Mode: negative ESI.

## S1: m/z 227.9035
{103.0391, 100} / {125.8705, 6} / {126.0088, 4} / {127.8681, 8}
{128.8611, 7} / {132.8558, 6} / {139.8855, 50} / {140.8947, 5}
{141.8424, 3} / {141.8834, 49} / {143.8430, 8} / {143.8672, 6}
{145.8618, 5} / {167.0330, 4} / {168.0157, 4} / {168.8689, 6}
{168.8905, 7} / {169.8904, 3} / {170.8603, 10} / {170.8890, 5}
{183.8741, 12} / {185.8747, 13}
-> Reads as inorganic or metal-containing ion. This scan alone may not settle the call. Confidence 0.78. RT = 121 s CE 16.

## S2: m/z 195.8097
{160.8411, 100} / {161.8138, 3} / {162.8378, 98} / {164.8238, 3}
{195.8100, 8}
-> Reads as inorganic or metal-containing ion. Confidence 0.80. RT = 187 s CE 13.2.

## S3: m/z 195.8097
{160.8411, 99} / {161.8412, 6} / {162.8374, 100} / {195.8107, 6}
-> Reads as inorganic or metal-containing ion. Confidence 0.80. RT = 163 s CE 13.2.

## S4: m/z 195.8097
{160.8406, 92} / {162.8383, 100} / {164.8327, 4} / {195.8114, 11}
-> Reads as inorganic or metal-containing ion. Confidence 0.80. RT = 208 s CE 13.2.

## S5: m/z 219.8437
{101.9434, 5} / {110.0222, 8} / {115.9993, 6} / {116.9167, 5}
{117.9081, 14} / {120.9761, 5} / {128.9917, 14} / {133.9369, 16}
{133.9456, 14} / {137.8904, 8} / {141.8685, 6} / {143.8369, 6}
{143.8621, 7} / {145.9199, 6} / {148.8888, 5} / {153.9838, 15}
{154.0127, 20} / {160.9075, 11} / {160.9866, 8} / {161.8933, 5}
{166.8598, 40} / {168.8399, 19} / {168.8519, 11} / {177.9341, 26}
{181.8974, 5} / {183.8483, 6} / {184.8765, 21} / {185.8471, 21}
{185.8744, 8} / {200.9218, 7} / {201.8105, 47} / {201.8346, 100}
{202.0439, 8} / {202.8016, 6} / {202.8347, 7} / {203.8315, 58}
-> Reads as inorganic or metal-containing ion. This scan alone may not settle the call. Confidence 0.78. RT = 194 s CE 15.

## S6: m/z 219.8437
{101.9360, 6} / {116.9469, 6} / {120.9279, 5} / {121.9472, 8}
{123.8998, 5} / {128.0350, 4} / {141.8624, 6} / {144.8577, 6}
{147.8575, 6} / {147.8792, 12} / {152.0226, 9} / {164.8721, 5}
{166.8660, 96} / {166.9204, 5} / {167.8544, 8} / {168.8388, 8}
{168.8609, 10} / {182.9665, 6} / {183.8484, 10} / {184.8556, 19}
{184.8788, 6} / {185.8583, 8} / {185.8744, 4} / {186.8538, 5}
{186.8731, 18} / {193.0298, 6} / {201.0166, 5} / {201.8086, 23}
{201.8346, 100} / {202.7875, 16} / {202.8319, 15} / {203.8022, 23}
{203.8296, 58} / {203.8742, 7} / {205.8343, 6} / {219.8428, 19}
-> Reads as inorganic or metal-containing ion. This scan alone may not settle the call. Confidence 0.78. RT = 133 s CE 15.

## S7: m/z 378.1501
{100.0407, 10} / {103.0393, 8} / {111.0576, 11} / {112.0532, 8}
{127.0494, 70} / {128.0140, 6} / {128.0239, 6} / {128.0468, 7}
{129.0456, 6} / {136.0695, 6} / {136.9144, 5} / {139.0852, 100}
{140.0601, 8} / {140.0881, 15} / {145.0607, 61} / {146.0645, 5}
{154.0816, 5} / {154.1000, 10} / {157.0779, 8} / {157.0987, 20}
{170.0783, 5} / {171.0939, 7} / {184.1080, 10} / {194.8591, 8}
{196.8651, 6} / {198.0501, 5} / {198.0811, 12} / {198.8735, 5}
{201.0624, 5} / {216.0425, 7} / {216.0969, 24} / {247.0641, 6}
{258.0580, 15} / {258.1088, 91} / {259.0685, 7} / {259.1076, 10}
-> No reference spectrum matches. No formula scored well. Losses from the precursor: C6H10O5 to 216.0969. RT = 120 s CE 28.

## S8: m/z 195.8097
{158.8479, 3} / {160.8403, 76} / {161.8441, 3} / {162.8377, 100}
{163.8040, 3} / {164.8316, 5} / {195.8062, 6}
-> Reads as inorganic or metal-containing ion. Confidence 0.80. RT = 120 s CE 13.2.

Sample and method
Sample origin: Homo sapiens
MS platform: Agilent 6550 QTOF
Preparation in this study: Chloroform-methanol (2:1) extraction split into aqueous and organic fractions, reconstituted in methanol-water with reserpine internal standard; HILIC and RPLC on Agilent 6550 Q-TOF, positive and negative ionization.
Method: HILIC negative mode
Material: follicular fluid
Sample: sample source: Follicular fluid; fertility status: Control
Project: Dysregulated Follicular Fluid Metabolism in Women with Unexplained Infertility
